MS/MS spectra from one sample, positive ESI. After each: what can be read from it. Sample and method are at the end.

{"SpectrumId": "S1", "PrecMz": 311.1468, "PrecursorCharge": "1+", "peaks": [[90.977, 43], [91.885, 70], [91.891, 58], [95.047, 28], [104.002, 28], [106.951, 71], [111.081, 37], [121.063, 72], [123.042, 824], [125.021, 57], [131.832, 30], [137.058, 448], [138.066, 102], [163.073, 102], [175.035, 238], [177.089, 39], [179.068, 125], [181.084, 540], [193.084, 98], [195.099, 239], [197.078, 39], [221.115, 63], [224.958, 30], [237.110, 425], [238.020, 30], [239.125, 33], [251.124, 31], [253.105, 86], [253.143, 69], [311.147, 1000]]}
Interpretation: Likely formula C14H24O6 ([M+Na]+, ion C14H24NaO6+). Estimated probability 0.84. Retention time: 14.0 min.
Fragment ions: 111.081 C7H11O+; 121.063 C6H10NaO+ (C8H14O5 lost); 123.042 C5H8NaO2+ (C9H16O4 lost); 125.021 C4H6NaO3+ (C10H18O3 lost); 137.058 C6H10NaO2+ (C8H14O4 lost); 163.073 C8H12NaO2+ (C6H12O4 lost); 177.089 C9H14NaO2+ (C5H10O4 lost); 179.068 C8H12NaO3+ (C6H12O3 lost); 181.084 C8H14NaO3+ (C6H10O3 lost); 193.084 C9H14NaO3+ (C5H10O3 lost); 195.099 C9H16NaO3+ (C5H8O3 lost); 197.078 C8H14NaO4+ (C6H10O2 lost); 221.115 C11H18NaO3+ (C3H6O3 lost); 237.110 C11H18NaO4+ (C3H6O2 lost); 253.105 C11H18NaO5+ (C3H6O lost); 311.147 C14H24NaO6+ precursor

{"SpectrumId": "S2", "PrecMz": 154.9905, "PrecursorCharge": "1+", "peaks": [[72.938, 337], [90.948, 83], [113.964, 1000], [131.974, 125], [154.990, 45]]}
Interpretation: Reads as inorganic or metal-containing ion. Estimated probability 0.80. Retention time: 14.1 min.

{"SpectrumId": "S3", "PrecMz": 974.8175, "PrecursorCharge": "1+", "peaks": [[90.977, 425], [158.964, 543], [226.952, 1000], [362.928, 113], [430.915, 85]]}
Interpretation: Likely salt cluster ion: C14H10O24F6Na13+. Estimated probability 0.88. Retention time: 14.0 min.

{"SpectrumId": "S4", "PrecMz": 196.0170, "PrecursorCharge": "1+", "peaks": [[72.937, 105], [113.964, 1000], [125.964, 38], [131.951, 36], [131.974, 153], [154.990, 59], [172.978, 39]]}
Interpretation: Reads as inorganic or metal-containing ion. Estimated probability 0.80. Retention time: 14.1 min.

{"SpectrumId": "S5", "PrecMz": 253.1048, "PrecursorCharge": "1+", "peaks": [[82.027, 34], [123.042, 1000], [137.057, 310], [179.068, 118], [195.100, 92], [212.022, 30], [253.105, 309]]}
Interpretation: Ion formula probably C11H18NaO5+. Estimated probability 0.64. Retention time: 14.1 min.
Fragment ions: 123.042 C5H8NaO2+ (C6H10O3 lost); 137.057 C6H10NaO2+ (C5H8O3 lost); 179.068 C8H12NaO3+ (C3H6O2 lost); 195.100 C9H16NaO3+ (C2H2O2 lost); 253.105 C11H18NaO5+ precursor

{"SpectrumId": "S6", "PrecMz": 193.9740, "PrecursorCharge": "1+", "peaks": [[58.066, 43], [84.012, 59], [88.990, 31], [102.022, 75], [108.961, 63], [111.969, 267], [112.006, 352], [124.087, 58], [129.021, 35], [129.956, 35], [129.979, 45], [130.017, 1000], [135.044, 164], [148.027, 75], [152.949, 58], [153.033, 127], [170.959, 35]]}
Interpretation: Reads as inorganic or metal-containing ion. A better scan would help confirm this. Estimated probability 0.78. Retention time: 14.0 min.

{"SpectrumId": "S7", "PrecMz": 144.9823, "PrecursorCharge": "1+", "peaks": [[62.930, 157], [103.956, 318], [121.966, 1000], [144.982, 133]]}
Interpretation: Reads as inorganic or metal-containing ion. Estimated probability 0.80. Retention time: 14.0 min.

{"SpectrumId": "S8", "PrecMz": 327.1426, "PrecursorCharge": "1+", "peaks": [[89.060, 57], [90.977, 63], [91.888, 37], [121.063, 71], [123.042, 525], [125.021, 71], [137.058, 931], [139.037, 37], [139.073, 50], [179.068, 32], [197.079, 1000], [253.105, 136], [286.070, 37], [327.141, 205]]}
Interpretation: Likely formula C14H24O7 ([M+Na]+, ion C14H24NaO7+). Estimated probability 0.85. Retention time: 14.0 min.
Fragment ions: 89.060 C4H9O2+; 121.063 C6H10NaO+; 123.042 C5H8NaO2+; 125.021 C4H6NaO3+; 137.058 C6H10NaO2+ (C8H14O5 lost); 139.073 C6H12NaO2+ (C8H12O5 lost); 197.079 C8H14NaO4+ (C6H10O3 lost); 253.105 C11H18NaO5+ (C3H6O2 lost); 327.141 C14H24NaO7+ precursor

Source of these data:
Source: Mus musculus
Mass spectrometer: Q Exactive
Preparation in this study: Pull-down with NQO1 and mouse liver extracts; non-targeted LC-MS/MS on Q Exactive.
Material: liver extract
Dataset: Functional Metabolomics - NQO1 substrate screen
